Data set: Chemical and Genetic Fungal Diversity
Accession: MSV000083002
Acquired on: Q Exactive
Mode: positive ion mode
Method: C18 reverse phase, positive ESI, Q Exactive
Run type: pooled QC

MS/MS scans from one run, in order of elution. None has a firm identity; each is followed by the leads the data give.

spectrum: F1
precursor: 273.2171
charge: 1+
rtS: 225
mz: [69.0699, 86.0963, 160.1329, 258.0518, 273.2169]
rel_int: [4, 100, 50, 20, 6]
ion: ["C5H9+", "C5H12N+", "C8H18NO2+", null, "precursor"]
Interpretation: Likely formula C14H28N2O3 ([M+H]+, ion C14H29N2O3+). Likely class: Carboxylic acids and derivatives. This scan alone may not settle the call.

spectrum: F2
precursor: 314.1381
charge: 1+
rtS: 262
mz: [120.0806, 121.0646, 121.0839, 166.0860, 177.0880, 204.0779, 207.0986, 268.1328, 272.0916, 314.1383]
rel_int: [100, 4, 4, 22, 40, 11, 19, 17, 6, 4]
ion: ["C8H10N+", "C8H9O+", null, "C9H12NO2+", null, "C12H12O3+•", null, "C17H18NO2+ (loss of CH2O2)", "C15H14NO4+ (loss of C3H6)", "precursor"]
Interpretation: Likely formula C18H19NO4 ([M+H]+, ion C18H20NO4+). Likely class: Carboxylic acids and derivatives.
Candidates for C18H19NO4 [M+H]+, with the chance of each: O=C(NC(Cc1ccccc1)C(=O)O)C(O)Cc1ccccc1 (in silico): 0.14; O=C(O)C(Cc1ccccc1)NC1OC(=O)C2C3C=CC(C3)C12: 0.05; something else: 0.81

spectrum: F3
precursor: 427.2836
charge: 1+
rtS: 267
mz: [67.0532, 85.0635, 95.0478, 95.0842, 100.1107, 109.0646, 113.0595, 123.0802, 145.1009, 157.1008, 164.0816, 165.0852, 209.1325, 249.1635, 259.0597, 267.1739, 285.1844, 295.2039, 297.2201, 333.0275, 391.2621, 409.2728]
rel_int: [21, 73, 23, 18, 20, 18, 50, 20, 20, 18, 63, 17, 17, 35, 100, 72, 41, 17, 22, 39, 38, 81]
ion: ["C5H7+", null, null, null, null, "C7H9O+", "C6H9O2+", "C8H11O+", "C11H13+", "C12H13+", null, null, "C16H17+", "C19H21+", null, "C19H23O+", "C19H25O2+", null, "C21H29O+", null, "C27H35O2+ (loss of 2 H2O)", "C27H37O3+ (loss of H2O)"]
Interpretation: Ion formula C27H39O4+; adduct and structure open. This ion alone may not settle the call.

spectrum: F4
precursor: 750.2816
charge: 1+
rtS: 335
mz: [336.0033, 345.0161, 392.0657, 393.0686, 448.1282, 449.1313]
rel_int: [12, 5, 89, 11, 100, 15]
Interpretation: Tentative formulas, best first: C32H48NO19+ 0.44.

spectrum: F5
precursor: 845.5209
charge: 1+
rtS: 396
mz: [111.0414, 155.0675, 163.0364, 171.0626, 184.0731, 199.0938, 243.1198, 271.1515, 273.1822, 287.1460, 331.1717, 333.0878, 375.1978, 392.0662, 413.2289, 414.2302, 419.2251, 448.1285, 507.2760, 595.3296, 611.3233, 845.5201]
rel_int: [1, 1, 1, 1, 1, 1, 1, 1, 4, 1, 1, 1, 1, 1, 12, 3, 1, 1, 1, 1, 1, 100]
ion: ["C4H8NaO2+", "C6H12NaO3+", "C7H8NaO3+", "C6H12NaO4+", "C9H12O4+•", "C8H16NaO4+", "C10H20NaO5+", "C12H24NaO5+", "C16H26NaO2+", "C12H24NaO6+", "C14H28NaO7+", null, "C16H32NaO8+", null, null, null, "C18H36NaO9+", null, "C22H44NaO11+", null, "C26H52NaO14+", "precursor"]
Interpretation: Ion formula probably C42H78NaO15+. This ion alone may not settle the call.

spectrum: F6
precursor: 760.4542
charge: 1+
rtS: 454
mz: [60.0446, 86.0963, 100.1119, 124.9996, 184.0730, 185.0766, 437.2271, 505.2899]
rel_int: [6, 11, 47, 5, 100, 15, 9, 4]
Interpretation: By mass alone: 100.1119 C6H14N+, 86.0963 C5H12N+, 60.0446 C2H6NO+.

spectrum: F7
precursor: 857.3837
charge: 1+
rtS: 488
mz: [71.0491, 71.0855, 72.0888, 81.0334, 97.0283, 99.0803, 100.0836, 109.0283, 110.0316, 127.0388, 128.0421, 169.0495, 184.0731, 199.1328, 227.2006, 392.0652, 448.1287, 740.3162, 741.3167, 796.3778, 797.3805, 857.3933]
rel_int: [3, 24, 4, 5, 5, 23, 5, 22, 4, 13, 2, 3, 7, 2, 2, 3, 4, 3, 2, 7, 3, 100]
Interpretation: By mass alone: 169.0495 C8H9O4+, 127.0388 C6H7O3+, 109.0283 C6H5O2+, 99.0803 C6H11O+, 97.0283 C5H5O2+, 81.0334 C5H5O+, 71.0855 C5H11+, 71.0491 C4H7O+.

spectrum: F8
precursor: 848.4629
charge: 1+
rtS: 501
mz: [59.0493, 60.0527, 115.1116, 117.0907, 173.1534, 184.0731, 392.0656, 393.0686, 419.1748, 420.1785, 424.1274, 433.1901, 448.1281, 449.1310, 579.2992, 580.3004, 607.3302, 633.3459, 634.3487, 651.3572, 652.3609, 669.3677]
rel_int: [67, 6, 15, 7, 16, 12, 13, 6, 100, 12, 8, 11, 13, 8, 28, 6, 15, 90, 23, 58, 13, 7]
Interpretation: By mass alone: 173.1534 C10H21O2+, 117.0907 C6H13O2+, 115.1116 C7H15O+, 59.0493 C3H7O+.

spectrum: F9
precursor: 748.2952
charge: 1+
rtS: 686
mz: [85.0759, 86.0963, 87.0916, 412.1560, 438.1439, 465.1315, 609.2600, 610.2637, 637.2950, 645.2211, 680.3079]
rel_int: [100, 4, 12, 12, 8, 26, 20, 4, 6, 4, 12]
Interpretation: By mass alone: 87.0916 C4H11N2+, 85.0759 C4H9N2+.

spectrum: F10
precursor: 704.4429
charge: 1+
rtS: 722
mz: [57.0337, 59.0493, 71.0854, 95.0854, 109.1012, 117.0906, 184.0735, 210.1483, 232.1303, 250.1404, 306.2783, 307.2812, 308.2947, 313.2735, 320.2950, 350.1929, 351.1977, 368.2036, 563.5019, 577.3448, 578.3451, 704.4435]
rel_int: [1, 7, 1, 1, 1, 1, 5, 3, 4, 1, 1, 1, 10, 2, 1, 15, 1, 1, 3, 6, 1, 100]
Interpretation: Tentative formulas, best first: C36H63N3NaO9+ 0.77. Top candidate: [M+Na]+ of C36H63N3O9. Under C36H63N3NaO9+: main product ions: 577.3448 C29H50N2NaO8+, 320.2950 C21H38NO+, 313.2735 C19H37O3+, 308.2947 C20H38NO+, 306.2783 C20H36NO+, 232.1303 C12H19NNaO2+, 210.1483 C12H20NO2+, 184.0735 C10H11NNaO+, 117.0906 C6H13O2+, 109.1012 C8H13+, 95.0854 C7H11+, 71.0854 C5H11+, 59.0493 C3H7O+, 57.0337 C3H5O+. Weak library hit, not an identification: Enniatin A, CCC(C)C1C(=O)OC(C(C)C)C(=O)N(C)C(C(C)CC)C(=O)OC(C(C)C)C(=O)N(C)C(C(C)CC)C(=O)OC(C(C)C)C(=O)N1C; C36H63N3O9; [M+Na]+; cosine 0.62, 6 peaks.
